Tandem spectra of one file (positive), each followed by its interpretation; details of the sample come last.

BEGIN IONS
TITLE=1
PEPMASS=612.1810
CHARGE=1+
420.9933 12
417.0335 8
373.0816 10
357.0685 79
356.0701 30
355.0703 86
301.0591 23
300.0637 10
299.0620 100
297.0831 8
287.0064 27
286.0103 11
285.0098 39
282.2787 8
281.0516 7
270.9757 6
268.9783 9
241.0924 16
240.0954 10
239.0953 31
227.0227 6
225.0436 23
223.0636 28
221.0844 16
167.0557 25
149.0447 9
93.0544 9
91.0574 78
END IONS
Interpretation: Reads as siloxane background ion. A better scan would help confirm this. Elutes at 469 s.

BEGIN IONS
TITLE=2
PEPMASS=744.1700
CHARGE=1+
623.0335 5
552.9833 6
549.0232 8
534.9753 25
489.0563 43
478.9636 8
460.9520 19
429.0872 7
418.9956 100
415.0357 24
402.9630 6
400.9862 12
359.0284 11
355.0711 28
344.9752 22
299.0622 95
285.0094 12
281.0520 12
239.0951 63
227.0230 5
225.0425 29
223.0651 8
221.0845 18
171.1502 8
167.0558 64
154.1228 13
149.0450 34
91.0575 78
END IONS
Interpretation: Small ions: 154.1228 C9H16NO+, 149.0450 C5H9O5+. No confident formula. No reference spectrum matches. Elutes at 431 s.

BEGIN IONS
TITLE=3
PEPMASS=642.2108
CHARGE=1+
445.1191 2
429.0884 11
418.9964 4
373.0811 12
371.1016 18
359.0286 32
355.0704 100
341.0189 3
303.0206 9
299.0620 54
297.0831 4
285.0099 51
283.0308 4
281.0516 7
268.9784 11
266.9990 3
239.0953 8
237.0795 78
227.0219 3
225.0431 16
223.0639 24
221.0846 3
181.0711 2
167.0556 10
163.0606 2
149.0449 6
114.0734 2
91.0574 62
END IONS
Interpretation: Reads as siloxane background ion. Elutes at 467 s.

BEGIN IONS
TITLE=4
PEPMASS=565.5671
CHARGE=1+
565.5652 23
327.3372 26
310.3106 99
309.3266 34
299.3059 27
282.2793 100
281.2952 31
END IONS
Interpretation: Likely N-[2-(hexadecanoylamino)ethyl]octadecanamide, CCCCCCCCCCCCCCCCCC(=O)NCCNC(=O)CCCCCCCCCCCCCCC or a close isomer (C36H72N2O2, [M+H]+). Class: Fatty Acyls. Elutes at 464 s.
Structure candidates for C36H72N2O2 [M+H]+, most likely first: N-[2-(hexadecanoylamino)ethyl]octadecanamide, CCCCCCCCCCCCCCCCCC(=O)NCCNC(=O)CCCCCCCCCCCCCCC, p=0.73; something else, p=0.27
Peak formulas, by exact mass: 281.2952 = C18H37N2+; 282.2793 = C18H36NO+; 299.3059 = C18H39N2O+; 309.3266 = C20H41N2+; 310.3106 = C20H40NO+; 327.3372 = C20H43N2O+; 565.5652 = C36H73N2O2+ (precursor)

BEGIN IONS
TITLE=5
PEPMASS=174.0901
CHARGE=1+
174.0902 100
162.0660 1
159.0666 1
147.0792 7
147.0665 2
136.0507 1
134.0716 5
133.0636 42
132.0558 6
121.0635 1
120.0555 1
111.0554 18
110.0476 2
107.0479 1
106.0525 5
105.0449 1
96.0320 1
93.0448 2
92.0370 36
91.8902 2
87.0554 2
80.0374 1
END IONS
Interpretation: Losses from the precursor: HCN to 147.0792. Small ions: 134.0716 C7H8N3+, 132.0558 C7H6N3+. No confident formula. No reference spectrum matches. Elutes at 454 s.

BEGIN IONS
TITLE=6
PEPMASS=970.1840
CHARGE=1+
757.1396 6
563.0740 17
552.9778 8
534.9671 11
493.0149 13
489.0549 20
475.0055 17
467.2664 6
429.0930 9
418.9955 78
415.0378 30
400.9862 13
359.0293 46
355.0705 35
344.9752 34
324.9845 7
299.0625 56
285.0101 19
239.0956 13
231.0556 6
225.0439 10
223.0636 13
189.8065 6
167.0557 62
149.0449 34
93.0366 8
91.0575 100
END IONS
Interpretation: Reads as siloxane background ion. Elutes at 433 s.

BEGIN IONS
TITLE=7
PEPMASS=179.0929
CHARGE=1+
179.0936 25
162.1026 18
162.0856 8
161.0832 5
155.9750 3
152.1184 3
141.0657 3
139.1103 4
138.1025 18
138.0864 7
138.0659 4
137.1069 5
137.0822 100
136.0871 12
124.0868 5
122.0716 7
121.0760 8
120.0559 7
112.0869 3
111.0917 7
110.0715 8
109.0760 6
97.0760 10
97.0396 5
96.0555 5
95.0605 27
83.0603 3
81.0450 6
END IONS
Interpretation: C8H11N4O+; most likely C8H10N4O as [M+H]+. No structure assigned. Elutes at 468 s.
Peak formulas, by exact mass: 81.0450 = C4H5N2+ (loss of C4H6N2O); 95.0605 = C5H7N2+ (loss of C3H4N2O); 96.0555 = C4H6N3+ (loss of C4H5NO); 97.0396 = C4H5N2O+ (loss of C4H6N2); 97.0760 = C5H9N2+ (loss of C3H2N2O); 109.0760 = C6H9N2+ (loss of C2H2N2O); 110.0715 = C5H8N3+ (loss of C3H3NO); 111.0917 = C6H11N2+ (loss of C2N2O); 120.0559 = C6H6N3+ (loss of C2H5NO); 121.0760 = C7H9N2+ (loss of CH2N2O); 122.0716 = C6H8N3+ (loss of C2H3NO); 124.0868 = C6H10N3+ (loss of C2HNO); 136.0871 = C7H10N3+ (loss of HNCO); 137.0822 = C6H9N4+ (loss of C2H2O); 138.0659 = C6H8N3O+ (loss of C2H3N); 161.0832 = C8H9N4+ (loss of H2O); 179.0936 = C8H11N4O+ (precursor)

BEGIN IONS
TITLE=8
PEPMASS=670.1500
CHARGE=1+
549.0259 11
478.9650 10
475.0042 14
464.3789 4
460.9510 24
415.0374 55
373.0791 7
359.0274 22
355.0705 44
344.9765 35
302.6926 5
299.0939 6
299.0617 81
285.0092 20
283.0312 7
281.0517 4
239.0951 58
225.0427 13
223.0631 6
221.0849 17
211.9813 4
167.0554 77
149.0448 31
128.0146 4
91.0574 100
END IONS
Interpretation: Reads as siloxane background ion. Elutes at 434 s.

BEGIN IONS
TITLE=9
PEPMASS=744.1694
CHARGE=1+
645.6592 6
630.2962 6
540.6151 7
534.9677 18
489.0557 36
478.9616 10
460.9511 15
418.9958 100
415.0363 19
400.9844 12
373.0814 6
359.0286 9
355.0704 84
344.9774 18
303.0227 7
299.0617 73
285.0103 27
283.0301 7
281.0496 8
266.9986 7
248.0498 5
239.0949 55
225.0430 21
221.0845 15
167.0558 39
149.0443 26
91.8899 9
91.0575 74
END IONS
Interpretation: Reads as siloxane background ion. Elutes at 458 s.

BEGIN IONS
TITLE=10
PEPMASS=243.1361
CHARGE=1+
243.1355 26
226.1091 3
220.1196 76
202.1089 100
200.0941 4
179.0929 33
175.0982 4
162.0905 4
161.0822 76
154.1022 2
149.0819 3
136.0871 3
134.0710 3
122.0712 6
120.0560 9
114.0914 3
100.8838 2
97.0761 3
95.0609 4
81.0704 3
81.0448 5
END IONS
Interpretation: Ion formula probably C12H15N6+. Another ion of the same compound would help confirm this. Elutes at 462 s.
Peak formulas, by exact mass: 81.0448 = C4H5N2+; 95.0609 = C5H7N2+; 120.0560 = C6H6N3+; 122.0712 = C6H8N3+; 161.0822 = C8H9N4+ (loss of C4H6N2); 200.0941 = C10H10N5+ (loss of C2H5N); 202.1089 = C10H12N5+ (loss of C2H3N); 243.1355 = C12H15N6+ (precursor)

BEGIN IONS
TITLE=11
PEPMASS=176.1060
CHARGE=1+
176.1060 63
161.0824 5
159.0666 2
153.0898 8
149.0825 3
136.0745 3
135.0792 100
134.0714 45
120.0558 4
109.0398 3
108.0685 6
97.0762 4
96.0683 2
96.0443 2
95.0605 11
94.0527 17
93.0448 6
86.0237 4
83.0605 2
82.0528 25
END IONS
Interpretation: Small ions: 161.0824 C8H9N4+, 134.0714 C7H8N3+. No confident formula. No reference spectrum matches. Elutes at 436 s.

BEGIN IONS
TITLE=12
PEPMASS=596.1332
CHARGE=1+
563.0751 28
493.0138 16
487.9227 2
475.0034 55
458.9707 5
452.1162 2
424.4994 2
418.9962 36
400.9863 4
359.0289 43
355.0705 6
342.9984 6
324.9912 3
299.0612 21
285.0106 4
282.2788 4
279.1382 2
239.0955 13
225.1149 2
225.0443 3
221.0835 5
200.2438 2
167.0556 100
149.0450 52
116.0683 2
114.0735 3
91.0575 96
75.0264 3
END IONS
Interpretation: Reads as siloxane background ion. Elutes at 451 s.

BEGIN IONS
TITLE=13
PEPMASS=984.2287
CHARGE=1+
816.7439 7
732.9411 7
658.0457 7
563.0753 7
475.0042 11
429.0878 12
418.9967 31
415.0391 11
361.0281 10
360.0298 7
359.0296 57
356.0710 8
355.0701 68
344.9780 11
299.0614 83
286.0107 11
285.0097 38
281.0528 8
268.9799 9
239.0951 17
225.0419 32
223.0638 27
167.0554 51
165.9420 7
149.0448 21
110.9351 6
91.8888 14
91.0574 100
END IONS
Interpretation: Reads as siloxane background ion. Elutes at 459 s.

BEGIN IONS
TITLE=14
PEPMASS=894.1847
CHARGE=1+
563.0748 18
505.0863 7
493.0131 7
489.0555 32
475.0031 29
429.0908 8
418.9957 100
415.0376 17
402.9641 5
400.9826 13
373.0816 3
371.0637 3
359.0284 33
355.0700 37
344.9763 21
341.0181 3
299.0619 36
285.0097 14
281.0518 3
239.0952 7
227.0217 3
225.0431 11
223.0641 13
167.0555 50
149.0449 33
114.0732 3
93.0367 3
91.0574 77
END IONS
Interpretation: Reads as siloxane background ion. Elutes at 455 s.

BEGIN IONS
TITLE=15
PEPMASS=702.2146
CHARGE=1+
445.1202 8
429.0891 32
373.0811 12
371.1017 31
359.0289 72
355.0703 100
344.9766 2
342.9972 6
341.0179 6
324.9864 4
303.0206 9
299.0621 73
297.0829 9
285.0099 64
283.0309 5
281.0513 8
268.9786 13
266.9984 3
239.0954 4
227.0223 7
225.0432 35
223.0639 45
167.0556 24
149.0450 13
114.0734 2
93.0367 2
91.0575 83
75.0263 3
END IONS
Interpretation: Reads as siloxane background ion. Elutes at 440 s.

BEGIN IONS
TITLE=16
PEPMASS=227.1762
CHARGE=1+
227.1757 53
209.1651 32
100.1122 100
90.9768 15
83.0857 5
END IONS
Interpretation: [M+H]+ of C12H22N2O2; best candidate, uncertain: 1,8-diazacyclotetradecane-2,7-dione, O=C1CCCCC(=O)NCCCCCCN1. Elutes at 445 s.
Structure candidates for C12H22N2O2 [M+H]+, most likely first: 1,8-diazacyclotetradecane-2,7-dione, O=C1CCCCC(=O)NCCCCCCN1, p=0.65; something else, p=0.35
Peak formulas, by exact mass: 83.0857 = C6H11+; 100.1122 = C6H14N+; 209.1651 = C12H21N2O+ (loss of H2O); 227.1757 = C12H23N2O2+ (precursor)

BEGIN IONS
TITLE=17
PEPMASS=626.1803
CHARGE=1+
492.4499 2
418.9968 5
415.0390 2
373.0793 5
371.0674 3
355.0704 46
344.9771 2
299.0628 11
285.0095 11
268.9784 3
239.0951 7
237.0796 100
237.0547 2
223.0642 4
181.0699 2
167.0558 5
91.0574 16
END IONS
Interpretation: Reads as siloxane background ion. Elutes at 459 s.

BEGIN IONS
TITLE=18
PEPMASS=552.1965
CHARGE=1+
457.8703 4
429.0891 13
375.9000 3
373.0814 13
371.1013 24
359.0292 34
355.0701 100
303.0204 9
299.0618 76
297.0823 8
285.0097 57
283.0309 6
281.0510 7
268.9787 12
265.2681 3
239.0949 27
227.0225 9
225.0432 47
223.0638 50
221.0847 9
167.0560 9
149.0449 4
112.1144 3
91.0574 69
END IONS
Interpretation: Reads as siloxane background ion. Elutes at 464 s.

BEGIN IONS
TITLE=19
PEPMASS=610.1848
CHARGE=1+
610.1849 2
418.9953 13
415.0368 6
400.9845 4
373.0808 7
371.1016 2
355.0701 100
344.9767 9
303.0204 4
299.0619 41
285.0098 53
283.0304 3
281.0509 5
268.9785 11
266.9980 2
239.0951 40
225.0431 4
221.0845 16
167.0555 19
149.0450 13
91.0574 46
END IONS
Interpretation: Reads as siloxane background ion. Elutes at 456 s.

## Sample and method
Mass spectrometer: Q Exactive
Study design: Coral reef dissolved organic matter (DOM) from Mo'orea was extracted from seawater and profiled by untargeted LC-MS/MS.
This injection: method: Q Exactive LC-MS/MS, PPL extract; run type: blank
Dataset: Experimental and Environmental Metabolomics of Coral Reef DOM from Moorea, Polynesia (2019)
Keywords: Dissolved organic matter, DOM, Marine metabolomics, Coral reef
